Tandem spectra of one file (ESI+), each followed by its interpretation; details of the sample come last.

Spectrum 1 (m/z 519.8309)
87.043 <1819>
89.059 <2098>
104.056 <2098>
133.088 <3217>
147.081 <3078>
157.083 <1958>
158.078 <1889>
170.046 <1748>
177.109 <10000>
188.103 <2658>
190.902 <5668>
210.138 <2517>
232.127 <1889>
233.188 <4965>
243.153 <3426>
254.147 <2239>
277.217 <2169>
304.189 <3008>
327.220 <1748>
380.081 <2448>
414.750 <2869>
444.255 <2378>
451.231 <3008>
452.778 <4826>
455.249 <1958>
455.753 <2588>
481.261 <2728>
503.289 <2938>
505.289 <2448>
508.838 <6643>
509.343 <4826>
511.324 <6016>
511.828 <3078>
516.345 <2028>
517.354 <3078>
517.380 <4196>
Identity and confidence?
Small ions: 89.059 C4H9O2+, 87.043 C4H7O2+. No confident formula. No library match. Eluted at 13.0 min.

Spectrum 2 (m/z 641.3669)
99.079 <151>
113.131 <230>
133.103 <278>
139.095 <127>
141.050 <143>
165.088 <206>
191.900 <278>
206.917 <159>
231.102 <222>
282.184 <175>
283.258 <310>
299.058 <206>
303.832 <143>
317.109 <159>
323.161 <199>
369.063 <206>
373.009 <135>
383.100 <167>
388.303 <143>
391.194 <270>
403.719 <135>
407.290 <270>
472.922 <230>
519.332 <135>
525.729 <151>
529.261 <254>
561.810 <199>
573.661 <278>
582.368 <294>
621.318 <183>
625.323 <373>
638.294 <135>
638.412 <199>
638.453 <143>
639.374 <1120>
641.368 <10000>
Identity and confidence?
Composition C32H58KO10+; not identified further. This ion alone may not settle the call. Eluted at 13.0 min.

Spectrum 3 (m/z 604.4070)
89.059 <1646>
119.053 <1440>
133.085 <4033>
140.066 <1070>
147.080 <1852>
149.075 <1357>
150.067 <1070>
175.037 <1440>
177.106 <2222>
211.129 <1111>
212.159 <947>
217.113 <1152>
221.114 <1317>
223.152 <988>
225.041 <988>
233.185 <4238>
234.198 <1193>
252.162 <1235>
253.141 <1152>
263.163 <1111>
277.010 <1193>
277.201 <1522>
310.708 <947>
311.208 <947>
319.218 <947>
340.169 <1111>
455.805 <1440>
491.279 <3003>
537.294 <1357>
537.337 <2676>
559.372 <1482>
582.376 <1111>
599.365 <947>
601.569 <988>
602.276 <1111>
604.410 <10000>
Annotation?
Tentative composition C28H62NO10S+. This spectrum alone may not be enough to confirm it. Eluted at 13.0 min.

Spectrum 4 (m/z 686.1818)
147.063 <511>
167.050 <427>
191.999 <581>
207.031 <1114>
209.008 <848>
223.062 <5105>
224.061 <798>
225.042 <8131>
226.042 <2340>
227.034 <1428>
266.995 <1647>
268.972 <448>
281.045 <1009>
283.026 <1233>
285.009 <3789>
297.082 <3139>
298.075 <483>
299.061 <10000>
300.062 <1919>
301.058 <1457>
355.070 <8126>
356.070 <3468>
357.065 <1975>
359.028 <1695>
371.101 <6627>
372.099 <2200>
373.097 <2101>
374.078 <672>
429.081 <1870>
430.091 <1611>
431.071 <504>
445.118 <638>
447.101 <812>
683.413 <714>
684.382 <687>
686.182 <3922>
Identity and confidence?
Reads as siloxane background ion. Eluted at 13.1 min.

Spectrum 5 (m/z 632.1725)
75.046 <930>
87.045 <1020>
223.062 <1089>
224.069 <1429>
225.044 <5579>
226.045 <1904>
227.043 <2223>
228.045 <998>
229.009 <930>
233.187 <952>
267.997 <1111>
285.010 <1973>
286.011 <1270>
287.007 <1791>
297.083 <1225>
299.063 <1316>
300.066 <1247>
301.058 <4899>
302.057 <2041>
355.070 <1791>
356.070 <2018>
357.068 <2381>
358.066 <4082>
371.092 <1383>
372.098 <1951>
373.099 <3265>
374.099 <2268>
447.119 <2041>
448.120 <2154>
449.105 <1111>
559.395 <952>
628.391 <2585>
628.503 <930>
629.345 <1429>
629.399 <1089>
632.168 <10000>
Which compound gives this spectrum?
Small ions: 87.045 C4H7O2+. No confident formula. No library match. Eluted at 13.1 min.

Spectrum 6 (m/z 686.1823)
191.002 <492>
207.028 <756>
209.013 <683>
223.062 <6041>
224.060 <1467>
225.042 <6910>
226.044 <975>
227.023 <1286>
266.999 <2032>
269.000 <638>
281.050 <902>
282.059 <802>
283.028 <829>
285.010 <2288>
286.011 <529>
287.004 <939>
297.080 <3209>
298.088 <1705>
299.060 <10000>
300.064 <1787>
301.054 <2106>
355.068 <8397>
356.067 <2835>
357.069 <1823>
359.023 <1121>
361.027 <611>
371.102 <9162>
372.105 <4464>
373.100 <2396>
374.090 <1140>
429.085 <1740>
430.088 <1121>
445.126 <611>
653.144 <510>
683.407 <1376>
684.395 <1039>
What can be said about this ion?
Reads as siloxane background ion. This scan alone may not settle the call. Eluted at 13.1 min.

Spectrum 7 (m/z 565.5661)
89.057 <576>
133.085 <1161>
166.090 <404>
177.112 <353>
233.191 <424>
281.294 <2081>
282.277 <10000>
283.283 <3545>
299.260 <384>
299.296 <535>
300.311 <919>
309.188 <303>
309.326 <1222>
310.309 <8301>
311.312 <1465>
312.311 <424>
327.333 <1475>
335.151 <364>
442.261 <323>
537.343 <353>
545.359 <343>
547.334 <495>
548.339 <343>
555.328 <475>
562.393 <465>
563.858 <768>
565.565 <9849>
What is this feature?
[M+H]+ of C36H72N2O2; a weak lead is N-[2-(hexadecanoylamino)ethyl]octadecanamide, CCCCCCCCCCCCCCCCCC(=O)NCCNC(=O)CCCCCCCCCCCCCCC or something close to it. Eluted at 13.1 min.
Chance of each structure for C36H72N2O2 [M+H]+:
  N-[2-(hexadecanoylamino)ethyl]octadecanamide, CCCCCCCCCCCCCCCCCC(=O)NCCNC(=O)CCCCCCCCCCCCCCC, p=62%
  none of these, p=38%
Peaks:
  m/z 233.191 C16H25O+
  m/z 281.294 C18H37N2+
  m/z 282.277 C18H36NO+
  m/z 299.296 C19H39O2+
  m/z 309.326 C20H41N2+
  m/z 310.309 C20H40NO+
  m/z 327.333 C20H43N2O+
  m/z 565.565 C36H73N2O2+ (precursor)

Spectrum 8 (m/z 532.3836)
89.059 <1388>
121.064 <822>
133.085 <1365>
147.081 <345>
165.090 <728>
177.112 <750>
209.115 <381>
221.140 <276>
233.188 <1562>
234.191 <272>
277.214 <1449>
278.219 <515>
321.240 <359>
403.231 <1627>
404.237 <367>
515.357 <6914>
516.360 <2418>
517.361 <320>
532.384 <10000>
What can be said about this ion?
[M+NH4]+ of C28H50O8, probably CC(C)(C)CC(C)(C)c1ccc(OCCOCCOCCOCCOCCOCCOCCO)cc1. Class: Benzene and substituted derivatives. Eluted at 13.1 min.
Chance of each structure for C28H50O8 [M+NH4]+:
  CC(C)(C)CC(C)(C)c1ccc(OCCOCCOCCOCCOCCOCCOCCO)cc1, p=76%
  CCCCCC(C)(C)c1ccc(OCCOCCOCCOCCOCCOCCOCCO)cc1, p=4%
  none of these, p=20%
Peaks:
  m/z 121.064 C8H9O+
  m/z 147.081 C10H11O+
  m/z 165.090 C10H13O2+
  m/z 209.115 C12H17O3+
  m/z 233.188 C16H25O+
  m/z 277.214 C18H29O2+
  m/z 403.231 C20H35O8+
  m/z 515.357 C28H51O8+
  m/z 532.384 C28H54NO8+ (precursor)

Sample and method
Organism: Citrus sinensis
Instrument: maXis 4G
Material: leaf
Extract: ethanol (100%)
Dataset: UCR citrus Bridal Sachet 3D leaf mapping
